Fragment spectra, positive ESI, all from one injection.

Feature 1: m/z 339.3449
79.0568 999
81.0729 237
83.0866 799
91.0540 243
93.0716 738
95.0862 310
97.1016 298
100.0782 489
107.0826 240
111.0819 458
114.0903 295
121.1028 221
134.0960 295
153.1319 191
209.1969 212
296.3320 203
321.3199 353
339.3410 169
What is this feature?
Small ions: 97.1016 C7H13+, 93.0716 C7H9+, 83.0866 C6H11+, 79.0568 C6H7+. Formula: undetermined. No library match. Retention 276 s.

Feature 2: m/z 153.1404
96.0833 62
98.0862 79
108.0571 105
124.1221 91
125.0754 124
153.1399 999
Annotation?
Best ion formula, uncertain: C9H17N2+. Retention 291 s.

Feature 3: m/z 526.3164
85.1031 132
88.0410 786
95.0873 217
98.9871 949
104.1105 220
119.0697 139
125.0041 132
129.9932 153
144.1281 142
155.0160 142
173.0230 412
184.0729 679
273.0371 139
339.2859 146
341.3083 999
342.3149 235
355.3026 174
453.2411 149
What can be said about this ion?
Likely the lipid LPS 18:0 (C24H48NO9P, [M+H]+). Retention 268 s.
Fragment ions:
85.1031 = C6H13+
88.0410 = C3H6NO2+
95.0873 = C7H11+
119.0697 = C5H11O3+
341.3083 = C21H41O3+ (loss of C3H8NO6P)

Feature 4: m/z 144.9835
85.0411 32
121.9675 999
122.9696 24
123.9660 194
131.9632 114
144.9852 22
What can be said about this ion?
Best ion formula, uncertain: C5H2N2NaS+. This scan alone may not settle the call. Much of the strong signal is not assigned to this ion. Retention 297 s.

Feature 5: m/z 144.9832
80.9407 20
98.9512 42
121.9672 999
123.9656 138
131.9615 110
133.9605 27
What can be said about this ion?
Best ion formula, uncertain: C5H2N2NaS+. This scan alone may not settle the call. Much of the strong signal is not assigned to this ion. Retention 316 s.

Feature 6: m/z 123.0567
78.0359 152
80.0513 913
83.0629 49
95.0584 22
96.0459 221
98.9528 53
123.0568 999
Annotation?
Likely Nicotinamide, NC(=O)c1cccnc1 (C6H6N2O, [M+H]+). Retention 297 s.
Fragment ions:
78.0359 = C5H4N+ (loss of CH3NO)
80.0513 = C5H6N+ (loss of HNCO)
96.0459 = C5H6NO+ (loss of HCN)
123.0568 = C6H7N2O+ precursor
Ranked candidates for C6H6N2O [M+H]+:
Nicotinamide, NC(=O)c1cccnc1 89%
something else 11%

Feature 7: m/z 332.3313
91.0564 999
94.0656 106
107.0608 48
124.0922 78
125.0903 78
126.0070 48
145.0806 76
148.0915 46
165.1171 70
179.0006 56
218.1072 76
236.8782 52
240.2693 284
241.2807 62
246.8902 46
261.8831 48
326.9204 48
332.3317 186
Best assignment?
Likely Benzyl-dimethyl-tetradecylammonium, CCCCCCCCCCCCCC[N+](C)(C)Cc1ccccc1 or a close isomer (C23H42N, [M]+). Retention 296 s.
Fragment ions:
91.0564 = C7H7+
94.0656 = C6H8N+
240.2693 = C16H34N+ (loss of C7H8)
332.3317 = C23H42N+ precursor
Ranked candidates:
Benzyl-dimethyl-tetradecylammonium, CCCCCCCCCCCCCC[N+](C)(C)Cc1ccccc1 as [M]+ 33%
N-benzylhexadecan-1-amine, CCCCCCCCCCCCCCCCNCc1ccccc1 as [M+H]+ 4%
Piptamine(antibiotic), CCCCCCCCCCCCCCCN(C)Cc1ccccc1 as [M+H]+ 3%
something else 60%

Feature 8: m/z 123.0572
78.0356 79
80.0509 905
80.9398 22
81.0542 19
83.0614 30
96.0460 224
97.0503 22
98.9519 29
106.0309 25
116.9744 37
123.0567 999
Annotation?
Likely Nicotinamide, NC(=O)c1cccnc1 (C6H6N2O, [M+H]+). Retention 268 s.
Fragment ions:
78.0356 = C5H4N+ (loss of CH3NO)
80.0509 = C5H6N+ (loss of HNCO)
96.0460 = C5H6NO+ (loss of HCN)
123.0567 = C6H7N2O+ precursor
Ranked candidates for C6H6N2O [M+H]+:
Nicotinamide, NC(=O)c1cccnc1 89%
something else 11%

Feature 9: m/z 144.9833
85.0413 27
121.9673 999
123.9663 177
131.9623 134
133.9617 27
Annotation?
Best ion formula, uncertain: C5H2N2NaS+. This scan alone may not settle the call. Much of the strong signal is not assigned to this ion. Retention 313 s.

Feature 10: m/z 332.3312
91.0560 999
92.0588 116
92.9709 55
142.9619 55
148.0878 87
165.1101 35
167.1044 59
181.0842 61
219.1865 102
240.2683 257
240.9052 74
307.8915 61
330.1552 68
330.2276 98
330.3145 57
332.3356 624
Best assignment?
[M]+ of C23H42N; a weak lead is Benzyl-dimethyl-tetradecylammonium, CCCCCCCCCCCCCC[N+](C)(C)Cc1ccccc1 or something close to it. Retention 303 s.
Fragment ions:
91.0560 = C7H7+
240.2683 = C16H34N+ (loss of C7H8)
332.3356 = C23H42N+ precursor
Ranked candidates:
Benzyl-dimethyl-tetradecylammonium, CCCCCCCCCCCCCC[N+](C)(C)Cc1ccccc1 as [M]+ 33%
Piptamine(antibiotic), CCCCCCCCCCCCCCCN(C)Cc1ccccc1 as [M+H]+ 4%
N-benzylhexadecan-1-amine, CCCCCCCCCCCCCCCCNCc1ccccc1 as [M+H]+ 4%
something else 59%

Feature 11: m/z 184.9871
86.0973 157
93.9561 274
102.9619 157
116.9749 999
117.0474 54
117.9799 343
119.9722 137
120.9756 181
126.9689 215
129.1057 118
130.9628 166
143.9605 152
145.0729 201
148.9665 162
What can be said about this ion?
Reads as inorganic or metal-containing ion. This scan alone may not settle the call. Retention 279 s.

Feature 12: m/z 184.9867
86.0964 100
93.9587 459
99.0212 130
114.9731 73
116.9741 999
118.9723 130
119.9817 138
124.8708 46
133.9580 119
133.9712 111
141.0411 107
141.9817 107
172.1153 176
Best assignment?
Reads as inorganic or metal-containing ion. This scan alone may not settle the call. Retention 271 s.

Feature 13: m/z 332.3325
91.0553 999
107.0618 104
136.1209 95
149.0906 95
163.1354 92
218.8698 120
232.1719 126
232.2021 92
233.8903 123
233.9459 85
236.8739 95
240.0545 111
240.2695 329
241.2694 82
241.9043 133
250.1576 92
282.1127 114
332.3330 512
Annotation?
Likely Benzyl-dimethyl-tetradecylammonium, CCCCCCCCCCCCCC[N+](C)(C)Cc1ccccc1 or a close isomer (C23H42N, [M]+). Likely class: Benzene and substituted derivatives. Retention 299 s.
Fragment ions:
91.0553 = C7H7+
240.2695 = C16H34N+ (loss of C7H8)
332.3330 = C23H42N+ precursor
Ranked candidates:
Benzyl-dimethyl-tetradecylammonium, CCCCCCCCCCCCCC[N+](C)(C)Cc1ccccc1 as [M]+ 33%
N-benzylhexadecan-1-amine, CCCCCCCCCCCCCCCCNCc1ccccc1 as [M+H]+ 5%
Piptamine(antibiotic), CCCCCCCCCCCCCCCN(C)Cc1ccccc1 as [M+H]+ 4%
something else 58%

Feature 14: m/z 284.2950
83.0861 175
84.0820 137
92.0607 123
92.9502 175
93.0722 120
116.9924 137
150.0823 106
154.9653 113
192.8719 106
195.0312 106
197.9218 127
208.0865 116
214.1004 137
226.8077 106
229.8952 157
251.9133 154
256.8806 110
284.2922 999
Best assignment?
Small ions: 84.0820 C5H10N+, 83.0861 C6H11+. Possible markers: 84.0820 (lysine or pipecolate immonium). Formula: undetermined. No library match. Retention 275 s.

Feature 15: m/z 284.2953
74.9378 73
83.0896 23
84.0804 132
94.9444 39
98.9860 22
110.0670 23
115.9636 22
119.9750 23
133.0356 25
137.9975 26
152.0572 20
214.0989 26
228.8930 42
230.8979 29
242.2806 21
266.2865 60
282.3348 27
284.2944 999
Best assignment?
Ion formula C18H38NO+; adduct and structure open. Retention 275 s.

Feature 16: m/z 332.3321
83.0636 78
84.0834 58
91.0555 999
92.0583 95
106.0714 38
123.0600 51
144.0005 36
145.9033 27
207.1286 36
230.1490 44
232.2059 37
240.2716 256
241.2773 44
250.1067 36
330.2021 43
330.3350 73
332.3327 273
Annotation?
Likely Benzyl-dimethyl-tetradecylammonium, CCCCCCCCCCCCCC[N+](C)(C)Cc1ccccc1 or a close isomer (C23H42N, [M]+). This scan alone may not settle the call. Retention 305 s.
Fragment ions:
84.0834 = C5H10N+
91.0555 = C7H7+
240.2716 = C16H34N+ (loss of C7H8)
332.3327 = C23H42N+ precursor
Ranked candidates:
Benzyl-dimethyl-tetradecylammonium, CCCCCCCCCCCCCC[N+](C)(C)Cc1ccccc1 as [M]+ 27%
N-benzylhexadecan-1-amine, CCCCCCCCCCCCCCCCNCc1ccccc1 as [M+H]+ 4%
Piptamine(antibiotic), CCCCCCCCCCCCCCCN(C)Cc1ccccc1 as [M+H]+ 4%
something else 65%

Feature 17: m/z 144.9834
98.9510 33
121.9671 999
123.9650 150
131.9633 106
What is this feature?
Best ion formula, uncertain: C5H2N2NaS+. This scan alone may not settle the call. Much of the strong signal is not assigned to this ion. Retention 316 s.

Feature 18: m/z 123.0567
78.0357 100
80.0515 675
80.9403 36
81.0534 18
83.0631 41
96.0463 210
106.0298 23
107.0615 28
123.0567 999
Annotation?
Likely Nicotinamide, NC(=O)c1cccnc1 (C6H6N2O, [M+H]+). Retention 300 s.
Fragment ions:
78.0357 = C5H4N+ (loss of CH3NO)
80.0515 = C5H6N+ (loss of HNCO)
96.0463 = C5H6NO+ (loss of HCN)
123.0567 = C6H7N2O+ precursor
Ranked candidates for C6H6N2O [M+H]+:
Nicotinamide, NC(=O)c1cccnc1 89%
something else 11%

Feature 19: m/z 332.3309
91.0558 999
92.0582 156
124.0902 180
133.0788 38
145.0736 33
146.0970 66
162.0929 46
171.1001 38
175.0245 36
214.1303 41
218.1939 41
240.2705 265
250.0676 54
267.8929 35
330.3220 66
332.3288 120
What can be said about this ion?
Likely Benzyl-dimethyl-tetradecylammonium, CCCCCCCCCCCCCC[N+](C)(C)Cc1ccccc1 or a close isomer (C23H42N, [M]+). Likely class: Benzene and substituted derivatives. Retention 302 s.
Fragment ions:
91.0558 = C7H7+
218.1939 = C15H24N+ (loss of C8H18)
240.2705 = C16H34N+ (loss of C7H8)
Ranked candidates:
Benzyl-dimethyl-tetradecylammonium, CCCCCCCCCCCCCC[N+](C)(C)Cc1ccccc1 as [M]+ 33%
N-benzylhexadecan-1-amine, CCCCCCCCCCCCCCCCNCc1ccccc1 as [M+H]+ 4%
Piptamine(antibiotic), CCCCCCCCCCCCCCCN(C)Cc1ccccc1 as [M+H]+ 3%
something else 60%

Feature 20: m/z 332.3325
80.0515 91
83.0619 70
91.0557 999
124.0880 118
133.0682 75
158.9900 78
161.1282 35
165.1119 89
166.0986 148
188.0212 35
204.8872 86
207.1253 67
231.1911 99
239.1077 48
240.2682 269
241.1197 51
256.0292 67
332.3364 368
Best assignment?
Likely Benzyl-dimethyl-tetradecylammonium, CCCCCCCCCCCCCC[N+](C)(C)Cc1ccccc1 or a close isomer (C23H42N, [M]+). Retention 297 s.
Fragment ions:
80.0515 = C5H6N+
91.0557 = C7H7+
240.2682 = C16H34N+ (loss of C7H8)
332.3364 = C23H42N+ precursor
Ranked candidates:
Benzyl-dimethyl-tetradecylammonium, CCCCCCCCCCCCCC[N+](C)(C)Cc1ccccc1 as [M]+ 33%
N-benzylhexadecan-1-amine, CCCCCCCCCCCCCCCCNCc1ccccc1 as [M+H]+ 5%
Piptamine(antibiotic), CCCCCCCCCCCCCCCN(C)Cc1ccccc1 as [M+H]+ 4%
something else 58%

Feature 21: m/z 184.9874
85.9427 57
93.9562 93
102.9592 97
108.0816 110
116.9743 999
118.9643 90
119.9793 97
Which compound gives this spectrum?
Reads as inorganic or metal-containing ion. Retention 297 s.

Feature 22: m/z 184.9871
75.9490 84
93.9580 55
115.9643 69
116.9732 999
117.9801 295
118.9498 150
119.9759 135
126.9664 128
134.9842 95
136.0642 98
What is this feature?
Reads as inorganic or metal-containing ion. Retention 266 s.

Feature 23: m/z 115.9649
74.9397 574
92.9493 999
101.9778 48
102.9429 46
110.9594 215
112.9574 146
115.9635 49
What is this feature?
Reads as inorganic or metal-containing ion. Retention 274 s.

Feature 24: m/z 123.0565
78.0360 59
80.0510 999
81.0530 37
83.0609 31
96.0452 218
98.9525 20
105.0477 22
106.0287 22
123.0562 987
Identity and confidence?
Likely Nicotinamide, NC(=O)c1cccnc1 (C6H6N2O, [M+H]+). Retention 267 s.
Fragment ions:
78.0360 = C5H4N+ (loss of CH3NO)
80.0510 = C5H6N+ (loss of HNCO)
96.0452 = C5H6NO+ (loss of HCN)
123.0562 = C6H7N2O+ precursor
Ranked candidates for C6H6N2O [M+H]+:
Nicotinamide, NC(=O)c1cccnc1 89%
something else 11%

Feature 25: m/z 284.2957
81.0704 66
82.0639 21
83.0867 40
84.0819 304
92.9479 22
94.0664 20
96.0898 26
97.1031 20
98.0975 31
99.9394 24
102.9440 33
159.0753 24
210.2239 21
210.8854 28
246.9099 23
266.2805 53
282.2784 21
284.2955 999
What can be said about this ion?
Best ion formula, uncertain: C18H38NO+. Retention 276 s.
Fragment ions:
81.0704 = C6H9+
83.0867 = C6H11+
84.0819 = C5H10N+
97.1031 = C7H13+ (loss of C11H25NO)
98.0975 = C6H12N+ (loss of C12H26O)
210.2239 = C14H28N+ (loss of C4H10O)
284.2955 = C18H38NO+ precursor

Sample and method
Source: Mus musculus
Mass spectrometer: maXis
Study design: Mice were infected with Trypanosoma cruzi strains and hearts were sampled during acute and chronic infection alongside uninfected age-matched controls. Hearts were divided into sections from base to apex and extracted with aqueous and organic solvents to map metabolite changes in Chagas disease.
This injection: health: uninfected control; material: heart tissue
Data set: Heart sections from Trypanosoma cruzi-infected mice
